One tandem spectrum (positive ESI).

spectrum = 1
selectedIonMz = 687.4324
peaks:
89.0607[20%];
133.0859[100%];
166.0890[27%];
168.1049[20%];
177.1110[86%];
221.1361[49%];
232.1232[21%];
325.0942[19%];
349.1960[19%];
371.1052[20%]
By mass alone: 133.0859 C6H13O3+. Possible markers: 133.0859 (polyethylene glycol unit). It comes off at 257 s.

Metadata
Sample origin: Homo sapiens
MS platform: maXis
Study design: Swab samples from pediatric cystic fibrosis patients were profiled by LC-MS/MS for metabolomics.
Method: maXis LC-MS/MS
Clinical group: pediatric cystic fibrosis
Data set: Pediatric CF samples
Tags: Cystic fibrosis, pediatric
